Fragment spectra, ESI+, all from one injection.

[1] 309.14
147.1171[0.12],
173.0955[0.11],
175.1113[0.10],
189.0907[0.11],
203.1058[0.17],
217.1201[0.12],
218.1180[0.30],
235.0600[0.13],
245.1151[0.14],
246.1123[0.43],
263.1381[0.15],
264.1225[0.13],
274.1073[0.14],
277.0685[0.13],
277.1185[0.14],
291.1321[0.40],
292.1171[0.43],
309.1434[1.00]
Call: No confident formula. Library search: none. Elutes at 3.9 min.

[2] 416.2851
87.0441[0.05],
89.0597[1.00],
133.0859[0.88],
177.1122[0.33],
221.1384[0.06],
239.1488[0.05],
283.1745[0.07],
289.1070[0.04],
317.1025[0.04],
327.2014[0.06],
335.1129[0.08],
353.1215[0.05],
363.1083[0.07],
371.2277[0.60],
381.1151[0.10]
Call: By mass alone: 133.0859 C6H13O3+, 89.0597 C4H9O2+, 87.0441 C4H7O2+. Commonly read as 133.0859 (polyethylene glycol unit), 89.0597 (polyethylene glycol unit), though other structures fit. No confident formula. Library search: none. Elutes at 3.7 min.

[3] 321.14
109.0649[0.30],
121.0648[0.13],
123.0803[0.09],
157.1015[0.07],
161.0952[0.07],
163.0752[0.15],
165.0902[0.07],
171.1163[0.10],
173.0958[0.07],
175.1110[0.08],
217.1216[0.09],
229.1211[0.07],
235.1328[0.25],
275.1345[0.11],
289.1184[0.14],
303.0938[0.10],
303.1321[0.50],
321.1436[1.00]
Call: By mass alone: 157.1015 C12H13+, 123.0803 C8H11O+, 121.0648 C8H9O+, 109.0649 C7H9O+. No confident formula. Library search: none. Elutes at 3.6 min.

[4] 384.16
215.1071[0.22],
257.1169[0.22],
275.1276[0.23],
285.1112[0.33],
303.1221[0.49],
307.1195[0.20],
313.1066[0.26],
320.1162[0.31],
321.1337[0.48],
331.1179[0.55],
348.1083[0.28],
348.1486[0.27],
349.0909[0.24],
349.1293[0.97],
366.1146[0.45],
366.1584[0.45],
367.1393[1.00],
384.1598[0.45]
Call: Likely metal adduct ion. (p = 0.69). Elutes at 4.0 min.

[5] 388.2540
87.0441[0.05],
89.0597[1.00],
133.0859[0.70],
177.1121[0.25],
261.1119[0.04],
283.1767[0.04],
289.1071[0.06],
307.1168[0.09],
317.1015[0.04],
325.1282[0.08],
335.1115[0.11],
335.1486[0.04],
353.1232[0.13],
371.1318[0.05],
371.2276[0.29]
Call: By mass alone: 133.0859 C6H13O3+, 89.0597 C4H9O2+, 87.0441 C4H7O2+. Commonly read as 133.0859 (polyethylene glycol unit), 89.0597 (polyethylene glycol unit), though other structures fit. No confident formula. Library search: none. Elutes at 3.7 min.

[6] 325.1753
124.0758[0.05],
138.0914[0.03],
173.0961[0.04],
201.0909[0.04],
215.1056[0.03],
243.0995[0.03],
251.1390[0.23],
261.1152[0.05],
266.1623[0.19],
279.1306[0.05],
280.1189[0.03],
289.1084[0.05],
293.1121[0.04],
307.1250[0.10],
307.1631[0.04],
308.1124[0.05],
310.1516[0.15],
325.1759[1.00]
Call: By mass alone: 138.0914 C8H12NO+, 124.0758 C7H10NO+. No confident formula. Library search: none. Elutes at 3.6 min.

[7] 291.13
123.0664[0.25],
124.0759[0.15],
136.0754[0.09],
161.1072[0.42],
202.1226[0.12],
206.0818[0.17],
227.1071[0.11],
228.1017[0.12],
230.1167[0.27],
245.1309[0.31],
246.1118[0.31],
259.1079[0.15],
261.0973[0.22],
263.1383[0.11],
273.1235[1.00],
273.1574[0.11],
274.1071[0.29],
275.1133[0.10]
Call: By mass alone: 161.1072 C10H13N2+, 136.0754 C8H10NO+, 124.0759 C7H10NO+, 123.0664 C5H7N4+. No confident formula. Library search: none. Elutes at 3.7 min.

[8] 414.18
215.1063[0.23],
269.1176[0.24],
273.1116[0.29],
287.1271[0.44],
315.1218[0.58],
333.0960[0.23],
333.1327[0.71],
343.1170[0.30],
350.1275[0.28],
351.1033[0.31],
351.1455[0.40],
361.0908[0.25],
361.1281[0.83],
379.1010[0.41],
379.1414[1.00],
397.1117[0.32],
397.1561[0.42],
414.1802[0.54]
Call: Likely metal adduct ion. (p = 0.75). Elutes at 4.0 min.

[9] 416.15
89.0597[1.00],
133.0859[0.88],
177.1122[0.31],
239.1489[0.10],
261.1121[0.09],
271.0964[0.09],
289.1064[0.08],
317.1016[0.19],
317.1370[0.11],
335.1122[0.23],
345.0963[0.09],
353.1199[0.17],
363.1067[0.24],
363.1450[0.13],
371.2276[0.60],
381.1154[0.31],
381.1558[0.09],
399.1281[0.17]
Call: By mass alone: 133.0859 C6H13O3+, 89.0597 C4H9O2+. Commonly read as 133.0859 (polyethylene glycol unit), 89.0597 (polyethylene glycol unit), though other structures fit. No confident formula. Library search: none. Elutes at 3.5 min.

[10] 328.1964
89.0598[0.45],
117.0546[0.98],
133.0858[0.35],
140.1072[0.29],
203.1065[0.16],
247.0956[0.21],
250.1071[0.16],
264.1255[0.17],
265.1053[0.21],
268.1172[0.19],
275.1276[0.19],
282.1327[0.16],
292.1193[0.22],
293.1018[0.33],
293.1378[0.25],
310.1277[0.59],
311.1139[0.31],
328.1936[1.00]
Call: By mass alone: 133.0858 C6H13O3+, 117.0546 C5H9O3+, 89.0598 C4H9O2+. Commonly read as 133.0858 (polyethylene glycol unit), 89.0598 (polyethylene glycol unit), though other structures fit. No confident formula. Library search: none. Elutes at 3.9 min.

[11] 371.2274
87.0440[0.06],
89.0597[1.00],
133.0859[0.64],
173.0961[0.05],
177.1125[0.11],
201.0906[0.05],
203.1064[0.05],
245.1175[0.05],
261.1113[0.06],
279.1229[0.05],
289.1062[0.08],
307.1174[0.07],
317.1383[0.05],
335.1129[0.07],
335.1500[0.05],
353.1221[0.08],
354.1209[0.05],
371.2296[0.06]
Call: By mass alone: 133.0859 C6H13O3+, 89.0597 C4H9O2+, 87.0440 C4H7O2+. Commonly read as 133.0859 (polyethylene glycol unit), 89.0597 (polyethylene glycol unit), though other structures fit. No confident formula. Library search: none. Elutes at 3.7 min.

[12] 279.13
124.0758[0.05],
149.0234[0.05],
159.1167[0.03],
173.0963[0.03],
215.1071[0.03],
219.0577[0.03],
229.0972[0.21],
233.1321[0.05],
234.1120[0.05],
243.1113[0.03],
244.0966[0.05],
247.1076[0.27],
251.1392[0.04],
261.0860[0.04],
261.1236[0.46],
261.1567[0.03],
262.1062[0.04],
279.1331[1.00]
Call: By mass alone: 124.0758 C7H10NO+. No confident formula. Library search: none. Elutes at 3.6 min.

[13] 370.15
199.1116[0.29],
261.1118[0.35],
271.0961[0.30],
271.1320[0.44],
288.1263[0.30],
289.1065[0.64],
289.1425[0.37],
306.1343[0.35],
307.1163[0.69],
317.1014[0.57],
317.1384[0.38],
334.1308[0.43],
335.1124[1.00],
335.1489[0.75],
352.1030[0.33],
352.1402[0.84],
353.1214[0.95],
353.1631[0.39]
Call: No confident formula. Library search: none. Elutes at 3.9 min.

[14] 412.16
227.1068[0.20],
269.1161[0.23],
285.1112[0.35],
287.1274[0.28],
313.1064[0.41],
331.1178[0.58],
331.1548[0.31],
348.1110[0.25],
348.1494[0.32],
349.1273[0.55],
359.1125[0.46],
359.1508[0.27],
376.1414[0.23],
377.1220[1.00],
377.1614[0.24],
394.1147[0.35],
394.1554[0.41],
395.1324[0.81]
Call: No confident formula. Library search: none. Elutes at 3.9 min.

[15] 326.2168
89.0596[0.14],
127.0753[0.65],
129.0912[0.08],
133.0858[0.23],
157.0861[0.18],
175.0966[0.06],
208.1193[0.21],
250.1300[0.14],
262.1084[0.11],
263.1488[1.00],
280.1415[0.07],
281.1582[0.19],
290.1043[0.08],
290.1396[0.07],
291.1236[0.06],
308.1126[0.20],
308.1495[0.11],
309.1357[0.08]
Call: By mass alone: 133.0858 C6H13O3+, 129.0912 C7H13O2+, 127.0753 C7H11O2+, 89.0596 C4H9O2+. Commonly read as 133.0858 (polyethylene glycol unit), though other structures fit. No confident formula. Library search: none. Elutes at 3.8 min.

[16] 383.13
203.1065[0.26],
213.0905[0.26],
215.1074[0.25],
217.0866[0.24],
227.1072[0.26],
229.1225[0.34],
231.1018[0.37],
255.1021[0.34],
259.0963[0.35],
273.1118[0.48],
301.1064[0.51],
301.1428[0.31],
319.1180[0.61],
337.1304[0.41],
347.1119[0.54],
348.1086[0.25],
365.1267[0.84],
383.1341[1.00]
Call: Likely calcium adduct ion: CaC18H28O4Cl+. (p = 0.62). Elutes at 3.8 min.

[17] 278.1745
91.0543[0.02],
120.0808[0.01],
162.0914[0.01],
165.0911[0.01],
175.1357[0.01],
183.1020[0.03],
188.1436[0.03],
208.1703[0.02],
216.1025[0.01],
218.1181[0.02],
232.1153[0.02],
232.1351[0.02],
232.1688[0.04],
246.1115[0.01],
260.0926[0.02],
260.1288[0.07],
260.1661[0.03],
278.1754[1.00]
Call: By mass alone: 165.0911 C10H13O2+, 120.0808 C8H10N+, 91.0543 C7H7+. Commonly read as 91.0543 (benzyl or tropylium), though other structures fit. No confident formula. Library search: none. Elutes at 3.6 min.

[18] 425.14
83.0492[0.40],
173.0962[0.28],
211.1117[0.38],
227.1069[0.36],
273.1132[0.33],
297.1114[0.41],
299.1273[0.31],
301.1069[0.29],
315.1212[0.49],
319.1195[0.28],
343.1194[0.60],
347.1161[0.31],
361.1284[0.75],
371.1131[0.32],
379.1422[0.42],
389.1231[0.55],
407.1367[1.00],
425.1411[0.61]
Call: Likely calcium adduct ion: CaC15H31NO8S+. (p = 0.70). Elutes at 3.6 min.

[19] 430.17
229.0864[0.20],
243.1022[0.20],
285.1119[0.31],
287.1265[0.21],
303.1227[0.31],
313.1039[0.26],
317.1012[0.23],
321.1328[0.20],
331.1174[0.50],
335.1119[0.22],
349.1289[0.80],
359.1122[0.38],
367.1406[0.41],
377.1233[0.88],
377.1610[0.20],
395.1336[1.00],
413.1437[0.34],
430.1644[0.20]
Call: No confident formula. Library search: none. Elutes at 3.9 min.

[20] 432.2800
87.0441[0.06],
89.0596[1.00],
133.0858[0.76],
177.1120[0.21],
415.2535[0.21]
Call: By mass alone: 133.0858 C6H13O3+, 89.0596 C4H9O2+, 87.0441 C4H7O2+. Commonly read as 133.0858 (polyethylene glycol unit), 89.0596 (polyethylene glycol unit), though other structures fit. No confident formula. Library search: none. Elutes at 3.9 min.

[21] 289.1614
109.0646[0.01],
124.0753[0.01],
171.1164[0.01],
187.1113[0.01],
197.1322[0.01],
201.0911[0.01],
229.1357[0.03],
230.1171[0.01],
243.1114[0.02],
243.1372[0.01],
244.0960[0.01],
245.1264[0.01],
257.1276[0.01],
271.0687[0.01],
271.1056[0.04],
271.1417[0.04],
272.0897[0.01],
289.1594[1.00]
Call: By mass alone: 171.1164 C13H15+, 124.0753 C7H10NO+, 109.0646 C7H9O+. No confident formula. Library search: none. Elutes at 3.9 min.

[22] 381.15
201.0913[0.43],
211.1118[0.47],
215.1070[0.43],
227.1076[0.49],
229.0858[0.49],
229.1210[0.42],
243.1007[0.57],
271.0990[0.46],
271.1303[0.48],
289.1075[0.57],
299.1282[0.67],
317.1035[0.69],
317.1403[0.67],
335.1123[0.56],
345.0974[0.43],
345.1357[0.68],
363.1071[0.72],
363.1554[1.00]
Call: Likely calcium adduct ion: CaC14H31NO6S+. (p = 0.67). Elutes at 3.9 min.

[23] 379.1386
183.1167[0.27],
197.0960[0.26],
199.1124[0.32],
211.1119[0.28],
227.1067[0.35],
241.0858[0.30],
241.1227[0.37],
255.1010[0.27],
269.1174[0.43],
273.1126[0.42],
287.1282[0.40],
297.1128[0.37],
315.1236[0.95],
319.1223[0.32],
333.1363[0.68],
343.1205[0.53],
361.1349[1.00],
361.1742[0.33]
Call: No confident formula. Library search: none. Elutes at 3.9 min.

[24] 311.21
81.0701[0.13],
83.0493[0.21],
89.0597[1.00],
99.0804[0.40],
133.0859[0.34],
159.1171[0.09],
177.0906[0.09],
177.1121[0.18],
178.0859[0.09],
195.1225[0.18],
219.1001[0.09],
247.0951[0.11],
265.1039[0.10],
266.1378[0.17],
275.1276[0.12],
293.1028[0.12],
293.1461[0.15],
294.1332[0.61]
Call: By mass alone: 159.1171 C12H15+, 133.0859 C6H13O3+, 99.0804 C6H11O+, 89.0597 C4H9O2+, 83.0493 C5H7O+, 81.0701 C6H9+. Commonly read as 133.0859 (polyethylene glycol unit), 89.0597 (polyethylene glycol unit), though other structures fit. No confident formula. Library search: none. Elutes at 3.9 min.

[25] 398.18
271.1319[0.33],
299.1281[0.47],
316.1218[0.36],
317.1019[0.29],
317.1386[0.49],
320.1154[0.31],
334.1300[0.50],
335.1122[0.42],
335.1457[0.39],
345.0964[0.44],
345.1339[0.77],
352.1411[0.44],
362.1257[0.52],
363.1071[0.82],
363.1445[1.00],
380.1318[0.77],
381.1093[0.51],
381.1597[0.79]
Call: No confident formula. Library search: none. Elutes at 4.0 min.

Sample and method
Source given for the study: environmental samples
Mass spectrometer: Q Exactive
Preparation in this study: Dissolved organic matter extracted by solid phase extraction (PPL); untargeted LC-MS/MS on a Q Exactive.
This injection: setting: coral reef incubation experiment; extract: solid phase extraction PPL; material: coral reef dissolved organic matter (PPL extract)
Title: Coral reef DOM - REACTOME Hawaii 2017
Tags: Coral, Incubation, Marine DOM
